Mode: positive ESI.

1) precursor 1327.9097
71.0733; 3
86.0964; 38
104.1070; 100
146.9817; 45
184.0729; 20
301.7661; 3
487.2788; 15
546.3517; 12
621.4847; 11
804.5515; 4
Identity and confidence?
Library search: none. No confident formula. Small ions: 104.1070 C5H14NO+, 86.0964 C5H12N+. Often a marker: 104.1070 (choline); isomers are possible. Retention 419 s.

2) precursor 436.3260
71.0857; 18 (C5H11+)
81.0335; 21 (C5H5O+)
86.0965; 25
95.0855; 19 (C7H11+)
97.0285; 33 (C5H5O2+)
99.0441; 55 (C5H7O2+)
109.0283; 37 (C6H5O2+)
127.0389; 100 (C6H7O3+)
367.1948; 41
383.2778; 18 (C22H39O5+)
Identity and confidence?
Tentative composition C22H46NO7+. Confidence 0.55. Retention 424 s.

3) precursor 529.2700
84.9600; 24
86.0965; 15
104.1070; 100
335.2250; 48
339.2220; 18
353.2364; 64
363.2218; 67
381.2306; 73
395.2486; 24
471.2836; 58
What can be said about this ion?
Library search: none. No confident formula. Small ions: 104.1070 C5H14NO+, 86.0965 C5H12N+. Often a marker: 104.1070 (choline), 86.0965 (leucine or isoleucine immonium); isomers are possible. Retention 425 s.

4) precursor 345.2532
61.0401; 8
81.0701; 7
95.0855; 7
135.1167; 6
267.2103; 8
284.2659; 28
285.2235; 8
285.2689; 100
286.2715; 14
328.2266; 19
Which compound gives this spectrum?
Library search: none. No confident formula. Mass differences fit NH3 to 328.2266. Small ions: 135.1167 C10H15+, 95.0855 C7H11+, 81.0701 C6H9+. Retention 427 s.

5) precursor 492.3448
90.9767; 10
105.0697; 9 (C8H9+)
112.0505; 100
220.9339; 5
288.9213; 5
320.3305; 60 (C22H42N+)
321.3347; 5
338.3409; 35 (C22H44NO+)
474.3336; 18 (C25H49NO5P+)
492.3449; 21 (precursor)
Annotation?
Composition C25H51NO6P+; not identified further. This scan alone may not settle the call. Confidence 0.90. Retention 430 s.

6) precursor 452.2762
57.0704; 15 (C4H9+)
60.0449; 10 (C2H6NO+)
71.0858; 14 (C5H11+)
81.0700; 11 (C6H9+)
83.0857; 17 (C6H11+)
85.0285; 46 (C4H5O2+)
95.0854; 22 (C7H11+)
155.0103; 100 (C3H8O5P+)
239.2367; 19 (C16H31O+)
393.2361; 10
Best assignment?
Tentative composition C21H43NO7P+. Confidence 0.76. Retention 430 s.

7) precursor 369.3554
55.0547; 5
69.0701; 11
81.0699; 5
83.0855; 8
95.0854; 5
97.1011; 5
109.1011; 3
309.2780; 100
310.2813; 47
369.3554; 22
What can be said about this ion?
Ion C23H46NO2+, likely [M]+ of C23H46NO2; structure open. The selected precursor is its M+1 isotope peak. Confidence 0.75. Retention 432 s.

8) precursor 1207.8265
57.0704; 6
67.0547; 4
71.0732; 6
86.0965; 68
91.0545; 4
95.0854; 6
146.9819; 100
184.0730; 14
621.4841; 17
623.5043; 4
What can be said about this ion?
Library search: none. No confident formula. Small ions: 95.0854 C7H11+, 86.0965 C5H12N+, 57.0704 C4H9+. Retention 437 s.

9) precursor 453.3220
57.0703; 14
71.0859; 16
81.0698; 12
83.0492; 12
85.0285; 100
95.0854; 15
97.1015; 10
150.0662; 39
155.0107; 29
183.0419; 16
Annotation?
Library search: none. Formula candidates: C27H41N4O2+ (score 0.09, explains 66%). Small ions: 97.1015 C7H13+, 95.0854 C7H11+, 85.0285 C4H5O2+, 83.0492 C5H7O+, 81.0698 C6H9+, 71.0859 C5H11+, 57.0703 C4H9+. Retention 440 s.

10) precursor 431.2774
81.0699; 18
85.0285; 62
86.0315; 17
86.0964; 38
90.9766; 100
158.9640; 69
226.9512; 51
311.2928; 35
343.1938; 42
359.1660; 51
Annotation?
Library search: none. No confident formula. Small ions: 86.0964 C5H12N+, 85.0285 C4H5O2+, 81.0699 C6H9+. Often a marker: 86.0964 (leucine or isoleucine immonium); isomers are possible. Retention 444 s.

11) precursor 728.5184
71.0858; 3
86.0965; 30 (C5H12N+)
125.0000; 3
144.0659; 3
146.9818; 45 (C2H5NaO4P+)
184.0734; 100
185.0762; 3
264.2693; 5 (C18H34N+)
523.4702; 3
545.4564; 4
Identity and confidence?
Tentative composition C38H76NNaO8P+. Confidence 0.87. Retention 444 s.

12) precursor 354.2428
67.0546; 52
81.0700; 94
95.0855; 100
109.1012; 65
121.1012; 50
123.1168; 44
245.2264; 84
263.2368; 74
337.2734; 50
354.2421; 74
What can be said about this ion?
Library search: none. Formula candidates: C23H32NO2+ (score 0.86, explains 95%). Under C23H32NO2+: assigned ions: 245.2264 C18H29+, 123.1168 C9H15+, 121.1012 C9H13+, 109.1012 C8H13+, 95.0855 C7H11+, 81.0700 C6H9+, 67.0546 C5H7+. Retention 446 s.

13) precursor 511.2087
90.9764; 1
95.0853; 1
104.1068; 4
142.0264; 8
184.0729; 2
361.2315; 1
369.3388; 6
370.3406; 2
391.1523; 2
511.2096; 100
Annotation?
Tentative composition C30H32NaO6+. This scan alone may not settle the call. Retention 450 s.

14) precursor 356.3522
57.0703; 2
71.0858; 2
81.0700; 3
85.1011; 2
90.9766; 2
95.0854; 3
109.1011; 2
297.2781; 100 (C19H37O2+)
298.2817; 10
356.3524; 34 (precursor)
What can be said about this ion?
[M]+ of C22H46NO2; a weak lead is 2-heptadecanoyloxyethyl(trimethyl)azanium, CCCCCCCCCCCCCCCCC(=O)OCC[N+](C)(C)C or something close to it. Likely class: Organonitrogen compounds. Confidence 0.53. Retention 450 s.
Ranked candidates for C22H46NO2 [M]+: 2-heptadecanoyloxyethyl(trimethyl)azanium, CCCCCCCCCCCCCCCCC(=O)OCC[N+](C)(C)C (0.53) | not listed (0.47)

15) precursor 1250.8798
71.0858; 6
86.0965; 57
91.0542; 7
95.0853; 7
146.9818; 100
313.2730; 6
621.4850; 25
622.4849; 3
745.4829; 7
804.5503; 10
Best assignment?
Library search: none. No confident formula. Small ions: 95.0853 C7H11+, 91.0542 C7H7+, 86.0965 C5H12N+, 71.0858 C5H11+. Often a marker: 86.0965 (leucine or isoleucine immonium); isomers are possible. Retention 452 s.

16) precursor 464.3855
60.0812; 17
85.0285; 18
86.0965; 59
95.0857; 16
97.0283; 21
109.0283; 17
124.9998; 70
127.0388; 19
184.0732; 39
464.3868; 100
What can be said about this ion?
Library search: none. Formula candidates: C25H55NO4P+ (score 0.09, explains 92%). Small ions: 127.0388 C6H7O3+, 109.0283 C6H5O2+, 97.0283 C5H5O2+, 95.0857 C7H11+, 86.0965 C5H12N+, 85.0285 C4H5O2+, 60.0812 C3H10N+. Often a marker: 85.0285 (the acylcarnitine marker); isomers are possible. Retention 460 s.

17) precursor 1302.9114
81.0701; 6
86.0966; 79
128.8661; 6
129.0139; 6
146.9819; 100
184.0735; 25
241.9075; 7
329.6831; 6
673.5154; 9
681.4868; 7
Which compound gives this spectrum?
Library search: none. No confident formula. Small ions: 86.0966 C5H12N+, 81.0701 C6H9+. Retention 460 s.

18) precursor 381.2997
67.0546; 34 (C5H7+)
81.0700; 51 (C6H9+)
93.0700; 29 (C7H9+)
95.0855; 62 (C7H11+)
107.0856; 33 (C8H11+)
109.1012; 40 (C8H13+)
121.1012; 51 (C9H13+)
131.0855; 24 (C10H11+)
271.2416; 44 (C20H31+)
289.2521; 100 (C20H33O+)
Best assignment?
Ion C23H41O4+, likely [M+H]+ of C23H40O4; structure open. Likely class: Glycerolipids. Confidence 0.97. Retention 461 s.

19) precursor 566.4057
67.0546; 30 (C5H7+)
79.0546; 29 (C6H7+)
89.0598; 63
91.0543; 27 (C7H7+)
93.0698; 52 (C7H9+)
95.0855; 32 (C7H11+)
105.0701; 29 (C8H9+)
119.0856; 30 (C9H11+)
133.0860; 40
355.2629; 100
Annotation?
Ion C32H56NO7+, likely [M+NH4]+ of C32H52O7; structure open. Confidence 0.87. Retention 466 s.

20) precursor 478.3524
67.0546; 42 (C5H7+)
79.0545; 45 (C6H7+)
81.0700; 49 (C6H9+)
89.0597; 100
93.0701; 49 (C7H9+)
105.0698; 42 (C8H9+)
119.0854; 47 (C9H11+)
131.0854; 60 (C10H11+)
133.0859; 83
171.1164; 45 (C13H15+)
What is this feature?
Ion C28H48NO5+, likely [M+NH4]+ of C28H44O5; structure open. Confidence 0.89. Retention 467 s.
Ranked candidates for C28H44O5 [M+NH4]+: CCC=CCC=CCC=CCC=CCC=CCC=CCCC(=O)OCCOCCOCCO (in silico) (0.21) | not listed (0.79)

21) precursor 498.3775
81.0700; 45 (C6H9+)
89.0597; 84
91.0541; 42 (C7H7+)
99.0440; 46 (C5H7O2+)
119.0855; 59 (C9H11+)
131.0854; 40 (C10H11+)
133.1007; 42 (C10H13+)
203.1795; 63 (C15H23+)
269.2263; 61 (C20H29+)
331.2633; 100
Best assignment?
Ion C28H52NO6+, likely [M+NH4]+ of C28H48O6; structure open. Confidence 0.90. Retention 472 s.

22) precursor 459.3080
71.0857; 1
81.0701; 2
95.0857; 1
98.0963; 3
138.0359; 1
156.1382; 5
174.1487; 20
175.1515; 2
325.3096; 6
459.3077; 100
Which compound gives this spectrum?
Composition C26H44NaO5+; not identified further. This ion alone may not settle the call. Retention 473 s.

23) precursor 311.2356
57.0706; 6 (C4H9+)
69.0704; 5 (C5H9+)
71.0857; 5 (C5H11+)
95.0857; 9 (C7H11+)
109.1009; 7 (C8H13+)
117.0690; 5 (C9H9+)
268.2996; 6
270.2806; 8
293.2263; 35 (C22H29+)
311.2363; 100 (precursor)
Identity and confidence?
Composition C22H31O+; not identified further. This scan alone may not settle the call. Confidence 0.94. Retention 478 s.

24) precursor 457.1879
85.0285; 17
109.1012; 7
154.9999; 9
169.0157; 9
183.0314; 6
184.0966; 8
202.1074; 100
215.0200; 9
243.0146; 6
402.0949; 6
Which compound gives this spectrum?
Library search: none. No confident formula. Small ions: 109.1012 C8H13+, 85.0285 C4H5O2+. Retention 479 s.

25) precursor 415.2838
109.1012; 30 (C8H13+)
121.1010; 38 (C9H13+)
131.0856; 40 (C10H11+)
159.1171; 26 (C12H15+)
173.1325; 25 (C13H17+)
269.2262; 26 (C20H29+)
293.2252; 60 (C22H29+)
311.2364; 100 (C22H31O+)
343.1939; 44
415.2852; 49 (precursor)
Best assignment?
Tentative composition C26H39O4+. Confidence 0.69. Retention 481 s.

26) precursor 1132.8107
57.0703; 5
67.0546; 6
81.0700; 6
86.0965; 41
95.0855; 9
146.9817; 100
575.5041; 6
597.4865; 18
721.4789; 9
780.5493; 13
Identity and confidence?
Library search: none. No confident formula. Small ions: 95.0855 C7H11+, 86.0965 C5H12N+, 81.0700 C6H9+, 67.0546 C5H7+. Often a marker: 86.0965 (leucine or isoleucine immonium); isomers are possible. Retention 489 s.

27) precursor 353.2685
67.0545; 43 (C5H7+)
81.0700; 83 (C6H9+)
95.0855; 72 (C7H11+)
109.1012; 59 (C8H13+)
121.1010; 35 (C9H13+)
123.1167; 30 (C9H15+)
133.1011; 28 (C10H13+)
161.1326; 26 (C12H17+)
245.2259; 69 (C18H29+)
263.2366; 100 (C18H31O+)
What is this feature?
A weak lead: FA 18:2 ester of lactic acid, C21H36O4, [M+H]+. Confidence 0.66. Retention 489 s.

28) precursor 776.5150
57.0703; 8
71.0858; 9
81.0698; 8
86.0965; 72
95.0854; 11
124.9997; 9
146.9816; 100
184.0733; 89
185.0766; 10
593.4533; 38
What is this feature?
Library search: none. No confident formula. Small ions: 95.0854 C7H11+, 86.0965 C5H12N+, 81.0698 C6H9+, 71.0858 C5H11+, 57.0703 C4H9+. Retention 496 s.

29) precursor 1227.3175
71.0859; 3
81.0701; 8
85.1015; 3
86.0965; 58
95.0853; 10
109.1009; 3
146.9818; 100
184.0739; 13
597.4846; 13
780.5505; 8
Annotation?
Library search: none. No confident formula. Small ions: 95.0853 C7H11+, 86.0965 C5H12N+, 81.0701 C6H9+. Retention 503 s.

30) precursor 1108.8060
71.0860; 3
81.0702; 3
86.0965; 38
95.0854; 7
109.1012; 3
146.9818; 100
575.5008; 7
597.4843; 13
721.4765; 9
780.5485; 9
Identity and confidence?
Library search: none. No confident formula. Small ions: 95.0854 C7H11+, 86.0965 C5H12N+. Retention 508 s.
